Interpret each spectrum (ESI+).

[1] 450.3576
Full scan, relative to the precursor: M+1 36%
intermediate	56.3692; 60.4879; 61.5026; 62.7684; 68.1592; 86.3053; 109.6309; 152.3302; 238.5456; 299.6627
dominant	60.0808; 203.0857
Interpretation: Best ion formula, uncertain: C27H48NO4+. RT = 26.3 min Collision energy 21.

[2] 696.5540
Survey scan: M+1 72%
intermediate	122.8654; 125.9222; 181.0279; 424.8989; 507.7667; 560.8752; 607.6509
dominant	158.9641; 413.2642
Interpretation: Reads as inorganic or metal-containing ion. Estimated probability 0.65. RT = 27.3 min Collision energy 21.

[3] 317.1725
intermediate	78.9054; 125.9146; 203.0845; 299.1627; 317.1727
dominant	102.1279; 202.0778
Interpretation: Mass differences fit H2O to 299.1627. No confident formula. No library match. RT = 25.4 min Collision energy 21.

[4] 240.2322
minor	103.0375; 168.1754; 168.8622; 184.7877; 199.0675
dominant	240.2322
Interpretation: Best ion formula, uncertain: C15H30NO+. RT = 26.5 min Collision energy 21.

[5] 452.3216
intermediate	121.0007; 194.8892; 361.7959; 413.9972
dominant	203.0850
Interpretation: Tentative formulas, best first: C22H46NO8+, score 0.25. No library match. The spectrum may be mixed. RT = 25.9 min Collision energy 21.

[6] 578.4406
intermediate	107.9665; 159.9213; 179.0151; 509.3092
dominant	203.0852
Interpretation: Tentative formulas, best first: C34H60NO6+, score 0.11. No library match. RT = 27.3 min Collision energy 21.

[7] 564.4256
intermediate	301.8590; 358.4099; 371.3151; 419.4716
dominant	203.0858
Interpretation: Tentative formulas, best first: C33H58NO6+, score 0.40. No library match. RT = 27.5 min Collision energy 21.

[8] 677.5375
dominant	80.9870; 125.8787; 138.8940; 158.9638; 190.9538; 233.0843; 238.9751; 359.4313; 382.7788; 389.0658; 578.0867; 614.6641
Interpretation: Reads as inorganic or metal-containing ion. Estimated probability 0.65. RT = 26.8 min Collision energy 21.

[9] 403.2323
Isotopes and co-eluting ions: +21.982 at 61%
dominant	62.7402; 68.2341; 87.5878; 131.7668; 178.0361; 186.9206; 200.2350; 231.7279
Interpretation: Composition C20H35O8+; not identified further. A better scan would help confirm this. Some main peaks are unassigned, so the spectrum may be mixed. RT = 26.3 min Collision energy 21.

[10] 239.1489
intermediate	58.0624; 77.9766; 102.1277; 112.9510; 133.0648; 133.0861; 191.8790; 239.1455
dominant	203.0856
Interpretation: No confident formula. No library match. The spectrum may be mixed. RT = 28.1 min Collision energy 21.

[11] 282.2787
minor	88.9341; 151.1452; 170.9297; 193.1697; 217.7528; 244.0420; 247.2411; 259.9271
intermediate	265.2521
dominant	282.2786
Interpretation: Best ion formula, uncertain: C18H36NO+. The spectrum may be mixed. RT = 27.1 min Collision energy 21.

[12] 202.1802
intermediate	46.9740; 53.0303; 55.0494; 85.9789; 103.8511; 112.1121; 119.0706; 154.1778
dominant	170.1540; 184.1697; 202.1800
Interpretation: Composition C11H24NO2+; not identified further. A better scan would help confirm this. Estimated probability 0.98. RT = 27.3 min Collision energy 21.
Fragment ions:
- 112.1121 = C7H14N+ (C4H10O2 lost)
- 170.1540 = C10H20NO+ (CH4O lost)
- 184.1697 = C11H22NO+ (H2O lost)
- 202.1800 = precursor

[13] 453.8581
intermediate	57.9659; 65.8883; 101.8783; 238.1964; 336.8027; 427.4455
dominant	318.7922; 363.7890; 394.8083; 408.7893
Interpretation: Reads as inorganic or metal-containing ion. Estimated probability 0.65. The spectrum may be mixed. RT = 26.3 min Collision energy 21.

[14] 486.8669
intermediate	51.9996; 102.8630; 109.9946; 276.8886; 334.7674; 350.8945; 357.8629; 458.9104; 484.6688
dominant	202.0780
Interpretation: Reads as inorganic or metal-containing ion. Estimated probability 0.65. RT = 25.4 min Collision energy 21.

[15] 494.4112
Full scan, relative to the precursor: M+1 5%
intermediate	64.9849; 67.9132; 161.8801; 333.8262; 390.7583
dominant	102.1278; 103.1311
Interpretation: Best ion formula, uncertain: C30H54NO4+. What was isolated is the M+2 isotope of that ion. RT = 27.7 min Collision energy 21.

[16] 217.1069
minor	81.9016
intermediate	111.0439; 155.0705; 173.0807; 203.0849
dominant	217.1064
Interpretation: Best ion formula, uncertain: C10H17O5+. This spectrum alone may not be enough to confirm it. Estimated probability 0.80. RT = 25.0 min Collision energy 21.
Fragment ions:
- 111.0439 = C6H7O2+
- 155.0705 = C8H11O3+ (C2H6O2 lost)
- 173.0807 = C8H13O4+ (C2H4O lost)
- 217.1064 = precursor
Ranked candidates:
- bis(2-hydroxyethyl) hexanedioate, O=C(CCCCC(=O)OCCO)OCCO as [M+H-H2O]+, p=10%
- Lactone G (AA-DEG), O=C1CCCCC(=O)OCCOCCO1 as [M+H]+, p=10%
- 6-[2-(2-hydroxyethoxy)ethoxy]-6-oxohexanoic acid, O=C(O)CCCCC(=O)OCCOCCO as [M+H-H2O]+, p=7%
- other, p=73%

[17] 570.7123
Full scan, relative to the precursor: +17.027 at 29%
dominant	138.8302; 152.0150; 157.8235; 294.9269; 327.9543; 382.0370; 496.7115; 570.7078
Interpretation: Reads as inorganic or metal-containing ion. Estimated probability 0.65. RT = 28.2 min Collision energy 21.

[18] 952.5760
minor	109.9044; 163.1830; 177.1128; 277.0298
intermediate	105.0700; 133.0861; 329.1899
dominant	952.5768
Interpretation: No confident formula. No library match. RT = 26.7 min Collision energy 21.

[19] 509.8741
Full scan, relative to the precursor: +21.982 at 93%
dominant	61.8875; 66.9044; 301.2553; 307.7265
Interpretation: Reads as inorganic or metal-containing ion. Estimated probability 0.65. RT = 25.4 min Collision energy 21.

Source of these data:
Source: Homo sapiens; human cytomegalovirus
MS platform: Thermo Orbitrap Exploris 240
Time: 72 hours post infection
Treatment: HCMV infection with vehicle (water)
Method: positive mode, reversed phase C18
Strain: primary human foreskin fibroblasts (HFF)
Material: cultured primary fibroblast cells
Sample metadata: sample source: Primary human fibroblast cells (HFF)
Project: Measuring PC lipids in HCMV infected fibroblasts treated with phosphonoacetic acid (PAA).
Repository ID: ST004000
